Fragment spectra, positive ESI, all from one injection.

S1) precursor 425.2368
(70.065,25%) "C4H8N+"|(72.081,22%) "C4H10N+"|(84.081,10%) "C5H10N+"|(86.096,32%) "C5H12N+"|(110.071,13%) "C5H8N3+"|(120.081,8%) "C8H10N+"|(129.102,11%) "C6H13N2O+"|(142.047,6%) "C4H9NNaO3+"|(156.077,14%) "C6H10N3O2+"|(192.110,7%) "C8H15N3NaO+"|(211.105,16%) "C8H16N2NaO3+"|(213.098,13%) "C8H13N4O3+"|(213.123,17%) "C10H17N2O3+"|(278.184,30%) "C13H25N3NaO2+ (loss of C5H9NO4)"|(306.178,12%) "C14H25N3NaO3+ (loss of C4H9NO3)"|(324.189,39%) "C14H27N3NaO4+ (loss of C4H7NO2)"|(363.237,14%) "C17H32N4NaO3+ (loss of CH2O3)"|(425.236,100%) "C18H34N4NaO6+ precursor"
ID: Ion C18H34N4NaO6+, likely [M+Na]+ of C18H34N4O6; structure open. Retention 2.5 min.

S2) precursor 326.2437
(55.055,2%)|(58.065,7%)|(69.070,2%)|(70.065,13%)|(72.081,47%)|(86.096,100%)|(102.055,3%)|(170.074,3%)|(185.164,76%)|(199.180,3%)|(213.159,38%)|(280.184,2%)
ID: Formula candidates: C17H32N3O3+, score 0.59. The first would be C17H31N3O3 as [M+H]+. Assuming C17H32N3O3+: fragment formulas: 213.159 C11H21N2O2+, 185.164 C10H21N2O+, 86.096 C5H12N+, 72.081 C4H10N+, 70.065 C4H8N+, 58.065 C3H8N+. Retention 3.2 min.

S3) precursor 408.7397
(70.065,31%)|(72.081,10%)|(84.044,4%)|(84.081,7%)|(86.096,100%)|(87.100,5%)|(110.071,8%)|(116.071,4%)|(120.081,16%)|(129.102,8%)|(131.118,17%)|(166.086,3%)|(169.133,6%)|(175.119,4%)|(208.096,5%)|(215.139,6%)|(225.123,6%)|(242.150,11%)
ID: By mass alone: 169.133 C9H17N2O+, 131.118 C6H15N2O+, 129.102 C6H13N2O+, 120.081 C8H10N+, 110.071 C5H8N3+, 86.096 C5H12N+, 84.081 C5H10N+, 72.081 C4H10N+, 70.065 C4H8N+. Commonly read as 120.081 (phenylalanine immonium), 86.096 (leucine or isoleucine immonium), 70.065 (proline immonium), though other structures fit. Retention 2.9 min.

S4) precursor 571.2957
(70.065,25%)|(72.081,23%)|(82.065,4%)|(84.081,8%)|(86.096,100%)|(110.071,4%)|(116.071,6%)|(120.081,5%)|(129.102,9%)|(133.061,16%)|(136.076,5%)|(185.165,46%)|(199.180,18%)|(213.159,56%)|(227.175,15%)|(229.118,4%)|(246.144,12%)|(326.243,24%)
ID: By mass alone: 136.076 C8H10NO+, 129.102 C6H13N2O+, 120.081 C8H10N+, 116.071 C5H10NO2+, 86.096 C5H12N+, 84.081 C5H10N+, 72.081 C4H10N+, 70.065 C4H8N+. Commonly read as 86.096 (leucine or isoleucine immonium), 70.065 (proline immonium), though other structures fit. Formula candidates: C26H43N4O10+, score 0.20. Retention 2.9 min.

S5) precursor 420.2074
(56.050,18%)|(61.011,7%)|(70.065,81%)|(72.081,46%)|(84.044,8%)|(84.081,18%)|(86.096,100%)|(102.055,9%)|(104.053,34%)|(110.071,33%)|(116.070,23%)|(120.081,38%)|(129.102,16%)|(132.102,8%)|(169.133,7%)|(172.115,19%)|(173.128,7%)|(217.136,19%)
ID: By mass alone: 173.128 C8H17N2O2+, 169.133 C9H17N2O+, 132.102 C6H14NO2+, 129.102 C6H13N2O+, 120.081 C8H10N+, 116.070 C5H10NO2+, 110.071 C5H8N3+, 102.055 C4H8NO2+, 86.096 C5H12N+, 84.081 C5H10N+, 84.044 C4H6NO+, 72.081 C4H10N+, 70.065 C4H8N+, 56.050 C3H6N+. Commonly read as 120.081 (phenylalanine immonium), 110.071 (histidine immonium), 86.096 (leucine or isoleucine immonium), though other structures fit. Retention 2.9 min.

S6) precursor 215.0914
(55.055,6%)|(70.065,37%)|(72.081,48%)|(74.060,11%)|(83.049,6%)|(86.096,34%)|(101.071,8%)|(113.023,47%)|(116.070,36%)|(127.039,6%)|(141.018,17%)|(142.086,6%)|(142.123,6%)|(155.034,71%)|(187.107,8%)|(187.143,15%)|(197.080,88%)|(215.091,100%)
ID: Mass differences fit H2O to 197.080. By mass alone: 155.034 C7H7O4+, 142.086 C7H12NO2+, 141.018 C6H5O4+, 127.039 C6H7O3+, 113.023 C5H5O3+, 83.049 C5H7O+, 74.060 C3H8NO+, 72.081 C4H10N+, 70.065 C4H8N+, 55.055 C4H7+. Commonly read as 70.065 (proline immonium), though other structures fit. Retention 3.1 min.

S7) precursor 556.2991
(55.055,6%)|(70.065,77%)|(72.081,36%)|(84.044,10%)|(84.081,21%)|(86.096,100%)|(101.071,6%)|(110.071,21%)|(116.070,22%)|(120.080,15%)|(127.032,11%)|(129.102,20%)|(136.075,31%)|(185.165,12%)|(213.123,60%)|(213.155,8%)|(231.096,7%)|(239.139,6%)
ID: By mass alone: 136.075 C8H10NO+, 129.102 C6H13N2O+, 120.080 C8H10N+, 116.070 C5H10NO2+, 110.071 C5H8N3+, 101.071 C4H9N2O+, 86.096 C5H12N+, 84.081 C5H10N+, 84.044 C4H6NO+, 72.081 C4H10N+, 70.065 C4H8N+, 55.055 C4H7+. Commonly read as 136.075 (tyrosine immonium), 120.080 (phenylalanine immonium), 110.071 (histidine immonium), though other structures fit. Retention 2.9 min.

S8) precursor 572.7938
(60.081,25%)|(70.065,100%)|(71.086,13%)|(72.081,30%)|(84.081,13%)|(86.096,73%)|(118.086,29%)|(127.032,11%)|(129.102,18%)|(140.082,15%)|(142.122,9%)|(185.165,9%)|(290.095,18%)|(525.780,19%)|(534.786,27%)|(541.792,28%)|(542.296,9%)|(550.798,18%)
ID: By mass alone: 142.122 C8H16NO+, 140.082 C6H10N3O+, 129.102 C6H13N2O+, 118.086 C5H12NO2+, 86.096 C5H12N+, 84.081 C5H10N+, 72.081 C4H10N+, 71.086 C5H11+, 70.065 C4H8N+, 60.081 C3H10N+. Commonly read as 86.096 (leucine or isoleucine immonium), 70.065 (proline immonium), though other structures fit. Retention 2.9 min.

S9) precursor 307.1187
(70.066,4%) "C4H8N+"|(72.081,2%)|(86.096,5%)|(220.087,4%) "C14H10N3+ (loss of C3H5NO2)"|(261.113,11%) "C16H13N4+ (loss of CH2O2)"|(289.108,100%) "C17H13N4O+ (loss of H2O)"|(307.118,79%) "C17H15N4O2+ precursor"
ID: [M+H]+ of C17H14N4O2; best candidate, uncertain: Cc1ccc(C(=O)O)cc1Nc1nccc(-c2cccnc2)n1. Retention 3.2 min.
Chance of each structure for C17H14N4O2 [M+H]+: Cc1ccc(C(=O)O)cc1Nc1nccc(-c2cccnc2)n1 59%; Cc1ccc(C(=O)O)c(N)c1-c1nccc(-c2cccnc2)n1 4%; something else 37%

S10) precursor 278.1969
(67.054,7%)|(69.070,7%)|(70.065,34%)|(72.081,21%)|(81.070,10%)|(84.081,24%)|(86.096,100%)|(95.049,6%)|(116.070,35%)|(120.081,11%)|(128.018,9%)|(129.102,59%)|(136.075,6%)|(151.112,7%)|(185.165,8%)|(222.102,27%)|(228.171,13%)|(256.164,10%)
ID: By mass alone: 129.102 C6H13N2O+, 116.070 C5H10NO2+, 86.096 C5H12N+, 84.081 C5H10N+, 72.081 C4H10N+, 70.065 C4H8N+, 69.070 C5H9+, 67.054 C5H7+. Commonly read as 86.096 (leucine or isoleucine immonium), 84.081 (lysine or pipecolate immonium), 70.065 (proline immonium), though other structures fit. Retention 2.5 min.

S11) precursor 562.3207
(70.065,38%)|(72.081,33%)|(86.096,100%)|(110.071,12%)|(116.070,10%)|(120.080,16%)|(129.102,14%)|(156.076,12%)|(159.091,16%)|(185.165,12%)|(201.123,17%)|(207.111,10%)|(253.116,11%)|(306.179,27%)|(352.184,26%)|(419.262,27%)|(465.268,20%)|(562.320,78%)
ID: By mass alone: 159.091 C10H11N2+, 156.076 C6H10N3O2+, 129.102 C6H13N2O+, 120.080 C8H10N+, 116.070 C5H10NO2+, 110.071 C5H8N3+, 86.096 C5H12N+, 72.081 C4H10N+, 70.065 C4H8N+. Commonly read as 159.091 (tryptophan immonium), 120.080 (phenylalanine immonium), 86.096 (leucine or isoleucine immonium), though other structures fit. Retention 3.5 min.

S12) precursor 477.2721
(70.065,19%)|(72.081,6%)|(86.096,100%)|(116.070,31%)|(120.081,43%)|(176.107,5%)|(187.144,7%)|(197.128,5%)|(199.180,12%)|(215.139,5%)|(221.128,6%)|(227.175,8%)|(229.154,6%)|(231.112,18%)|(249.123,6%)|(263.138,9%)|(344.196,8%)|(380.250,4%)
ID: By mass alone: 120.081 C8H10N+, 116.070 C5H10NO2+, 86.096 C5H12N+, 72.081 C4H10N+, 70.065 C4H8N+. Commonly read as 120.081 (phenylalanine immonium), 86.096 (leucine or isoleucine immonium), 70.065 (proline immonium), though other structures fit. Formula candidates: C27H38N2NaO4+, score 0.09. Retention 3.2 min.

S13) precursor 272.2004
(86.096,12%) "C5H12N+ (loss of C13H14O)"|(120.080,1%) "C8H10N+ (loss of C10H16O)"|(132.081,3%) "C9H10N+ (loss of C9H16O)"|(141.102,4%)|(144.080,8%) "C10H10N+ (loss of C8H16O)"|(146.096,19%) "C10H12N+ (loss of C8H14O)"|(159.091,22%)|(171.104,5%) "C12H13N+•"|(172.112,2%) "C12H14N+ (loss of C6H12O)"|(186.127,3%) "C13H16N+ (loss of C5H10O)"|(198.127,2%) "C14H16N+ (loss of C4H10O)"|(200.143,2%) "C14H18N+ (loss of C4H8O)"|(212.143,4%) "C15H18N+ (loss of C3H8O)"|(214.159,5%) "C15H20N+ (loss of C3H6O)"|(215.167,3%) "C15H21N+•"|(254.164,2%)|(254.190,6%) "C18H24N+ (loss of H2O)"|(272.200,100%) "C18H26NO+ precursor"
ID: Ion C18H26NO+, likely [M+H]+ of C18H25NO; structure open. Retention 3.5 min.

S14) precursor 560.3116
(56.050,7%) "C3H6N+"|(70.065,47%) "C4H8N+"|(72.081,36%) "C4H10N+"|(84.044,7%) "C4H6NO+"|(84.081,18%) "C5H10N+"|(86.096,100%) "C5H12N+"|(102.055,7%) "C4H8NO2+"|(104.053,8%) "C4H10NS+"|(116.070,19%) "C5H10NO2+"|(120.081,16%) "C8H10N+"|(129.102,23%) "C6H13N2O+"|(136.076,7%) "C8H10NO+"|(171.076,7%) "C7H11N2O3+"|(183.112,9%) "C9H15N2O2+"|(201.123,11%) "C9H17N2O3+"|(213.122,6%)|(219.080,8%)|(296.196,12%) "C15H26N3O3+"
ID: Ion C25H46N5O7S+, likely [M+H]+ of C25H45N5O7S; structure open. Likely class: Carboxylic acids and derivatives. This scan alone may not settle the call. Retention 3.0 min.

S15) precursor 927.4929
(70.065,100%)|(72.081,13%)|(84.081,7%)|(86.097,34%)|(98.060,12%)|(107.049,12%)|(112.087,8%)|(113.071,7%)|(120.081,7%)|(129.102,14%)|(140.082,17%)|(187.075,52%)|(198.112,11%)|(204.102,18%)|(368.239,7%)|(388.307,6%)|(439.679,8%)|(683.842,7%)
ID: By mass alone: 140.082 C6H10N3O+, 129.102 C6H13N2O+, 120.081 C8H10N+, 113.071 C5H9N2O+, 112.087 C5H10N3+, 107.049 C7H7O+, 98.060 C5H8NO+, 86.097 C5H12N+, 84.081 C5H10N+, 72.081 C4H10N+, 70.065 C4H8N+. Commonly read as 86.097 (leucine or isoleucine immonium), 70.065 (proline immonium), though other structures fit. Retention 3.4 min.

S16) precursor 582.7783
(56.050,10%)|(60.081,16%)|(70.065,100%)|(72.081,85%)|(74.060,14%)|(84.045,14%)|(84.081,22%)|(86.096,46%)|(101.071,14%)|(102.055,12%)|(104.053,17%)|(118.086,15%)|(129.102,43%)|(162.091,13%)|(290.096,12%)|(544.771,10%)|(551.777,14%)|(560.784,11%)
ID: By mass alone: 129.102 C6H13N2O+, 118.086 C5H12NO2+, 102.055 C4H8NO2+, 101.071 C4H9N2O+, 86.096 C5H12N+, 84.081 C5H10N+, 84.045 C4H6NO+, 74.060 C3H8NO+, 72.081 C4H10N+, 70.065 C4H8N+, 60.081 C3H10N+, 56.050 C3H6N+. Commonly read as 86.096 (leucine or isoleucine immonium), 84.081 (lysine or pipecolate immonium), 70.065 (proline immonium), though other structures fit. Retention 2.9 min.

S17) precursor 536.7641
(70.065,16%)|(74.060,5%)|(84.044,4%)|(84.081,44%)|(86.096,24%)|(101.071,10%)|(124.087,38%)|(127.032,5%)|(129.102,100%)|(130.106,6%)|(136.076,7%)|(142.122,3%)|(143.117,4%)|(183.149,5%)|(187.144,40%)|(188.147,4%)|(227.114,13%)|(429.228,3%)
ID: By mass alone: 136.076 C8H10NO+, 129.102 C6H13N2O+, 124.087 C6H10N3+, 101.071 C4H9N2O+, 86.096 C5H12N+, 84.081 C5H10N+, 74.060 C3H8NO+, 70.065 C4H8N+. Commonly read as 86.096 (leucine or isoleucine immonium), 84.081 (lysine or pipecolate immonium), 70.065 (proline immonium), though other structures fit. Retention 2.5 min.

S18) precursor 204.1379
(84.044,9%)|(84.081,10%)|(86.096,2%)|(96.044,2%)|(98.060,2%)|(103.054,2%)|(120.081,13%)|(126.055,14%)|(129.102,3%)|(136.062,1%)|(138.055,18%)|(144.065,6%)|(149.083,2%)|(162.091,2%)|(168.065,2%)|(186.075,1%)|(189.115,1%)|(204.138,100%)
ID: Best ion formula, uncertain: C13H18NO+. Retention 2.7 min.

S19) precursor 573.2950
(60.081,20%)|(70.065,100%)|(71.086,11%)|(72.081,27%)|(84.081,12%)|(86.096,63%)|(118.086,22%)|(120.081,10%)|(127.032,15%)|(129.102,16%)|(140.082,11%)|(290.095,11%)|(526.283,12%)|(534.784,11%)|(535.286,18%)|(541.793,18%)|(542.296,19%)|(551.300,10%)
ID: By mass alone: 140.082 C6H10N3O+, 129.102 C6H13N2O+, 120.081 C8H10N+, 118.086 C5H12NO2+, 86.096 C5H12N+, 84.081 C5H10N+, 72.081 C4H10N+, 71.086 C5H11+, 70.065 C4H8N+, 60.081 C3H10N+. Commonly read as 86.096 (leucine or isoleucine immonium), 70.065 (proline immonium), though other structures fit. Formula candidates: C34H41N2O6+, score 0.29. Retention 3.0 min.

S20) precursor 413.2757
(70.065,10%) "C4H8N+"|(72.081,2%)|(86.096,100%) "C5H12N+"|(116.070,41%) "C5H10NO2+"|(157.133,47%) "C8H17N2O+"|(185.128,53%) "C9H17N2O2+"|(229.154,16%) "C11H21N2O3+ (loss of C9H16N2O2)"|(253.191,5%) "C14H25N2O2+ (loss of C6H12N2O3)"|(298.212,8%) "C15H28N3O3+ (loss of C5H9NO2)"
ID: [M+H]+ of C20H36N4O5; a weak lead is CCC(C)C(N)C(=O)NC(CC(C)C)C(=O)NC(C)C(=O)N1CCCC1C(=O)O or something close to it. Likely class: Polypeptides. Retention 3.0 min.

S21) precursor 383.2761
(60.056,8%)|(70.065,100%) "C4H8N+"|(72.081,26%) "C4H10N+"|(84.081,13%) "C5H10N+"|(86.096,39%) "C5H12N+"|(110.071,23%) "C5H8N3+"|(112.087,36%) "C5H10N3+"|(120.081,16%) "C8H10N+"|(129.102,14%) "C6H13N2O+"|(157.108,51%) "C6H13N4O+"|(183.149,22%) "C10H19N2O+"|(225.171,33%) "C11H21N4O+ (loss of C7H14N2O2)"|(242.197,65%) "C11H24N5O+ (loss of C7H11NO2)"|(253.165,14%) "C12H21N4O2+ (loss of C6H14N2O)"|(269.208,20%) "C12H25N6O+ (loss of C6H10O2)"|(270.192,48%) "C12H24N5O2+ (loss of C6H11NO)"|(355.281,99%) "C17H35N6O2+ (loss of CO)"|(383.276,59%) "C18H35N6O3+ precursor"
ID: Best ion formula, uncertain: C18H35N6O3+. This ion alone may not settle the call. Retention 2.5 min.

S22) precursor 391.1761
(70.065,36%) "C4H8N+"|(72.081,14%) "C4H10N+"|(80.049,19%) "C5H6N+"|(86.096,45%) "C5H12N+"|(110.071,18%) "C5H8N3+"|(111.074,13%)|(116.070,14%) "C5H10NO2+"|(120.080,32%) "C8H10N+"|(122.071,100%) "C6H8N3+"|(123.075,80%)|(129.102,12%) "C6H13N2O+"|(130.065,32%) "C9H8N+"|(130.086,28%) "C6H12NO2+"|(132.080,21%) "C9H10N+"|(149.023,22%) "C8H5O3+"|(159.091,76%) "C10H11N2+"|(170.061,27%) "C11H8NO+"|(245.092,38%) "C13H13N2O3+ (loss of C9H10N2)"
ID: [M+H]+ of C22H22N4O3; probably H-trp-trp-oh, NC(Cc1c[nH]c2ccccc12)C(=O)NC(Cc1c[nH]c2ccccc12)C(=O)O or a near isomer. Retention 3.3 min.
Chance of each structure for C22H22N4O3 [M+H]+: H-trp-trp-oh, NC(Cc1c[nH]c2ccccc12)C(=O)NC(Cc1c[nH]c2ccccc12)C(=O)O 79%; NC(Cc1c[nH]c2ccccc12)C(=O)OC(=O)C(N)Cc1c[nH]c2ccccc12 7%; something else 14%

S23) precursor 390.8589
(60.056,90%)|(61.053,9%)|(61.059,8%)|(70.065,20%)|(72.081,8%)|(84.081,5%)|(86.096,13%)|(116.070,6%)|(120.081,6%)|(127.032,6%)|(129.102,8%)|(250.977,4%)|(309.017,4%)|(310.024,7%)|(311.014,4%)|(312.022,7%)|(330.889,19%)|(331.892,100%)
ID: By mass alone: 129.102 C6H13N2O+, 120.081 C8H10N+, 116.070 C5H10NO2+, 86.096 C5H12N+, 84.081 C5H10N+, 72.081 C4H10N+, 70.065 C4H8N+. Commonly read as 70.065 (proline immonium), though other structures fit. Retention 2.6 min.

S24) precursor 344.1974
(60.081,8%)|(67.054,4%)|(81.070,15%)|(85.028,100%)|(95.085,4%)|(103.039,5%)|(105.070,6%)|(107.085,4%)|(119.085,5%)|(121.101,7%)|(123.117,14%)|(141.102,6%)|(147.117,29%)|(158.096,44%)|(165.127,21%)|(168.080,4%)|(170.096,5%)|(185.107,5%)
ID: Formula candidates: C19H26N3O3+, score 0.72. The first would be C19H25N3O3 as [M+H]+. Assuming C19H26N3O3+: fragments: 185.107 C12H13N2+, 170.096 C12H12N+, 168.080 C12H10N+, 165.127 C11H17O+, 158.096 C11H12N+, 147.117 C11H15+, 141.102 C7H13N2O+, 123.117 C9H15+, 121.101 C9H13+, 119.085 C9H11+, 105.070 C8H9+, 103.039 C4H7O3+, 95.085 C7H11+, 85.028 C4H5O2+, 81.070 C6H9+, 60.081 C3H10N+. Retention 3.3 min.

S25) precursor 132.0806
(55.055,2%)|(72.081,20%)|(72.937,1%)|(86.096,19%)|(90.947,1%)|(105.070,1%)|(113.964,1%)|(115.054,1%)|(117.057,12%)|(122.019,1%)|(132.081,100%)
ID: Ion formula C9H10N+; adduct and structure open. Retention 2.6 min.

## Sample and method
Source given for the study: environmental samples
Acquired on: Q Exactive
Method: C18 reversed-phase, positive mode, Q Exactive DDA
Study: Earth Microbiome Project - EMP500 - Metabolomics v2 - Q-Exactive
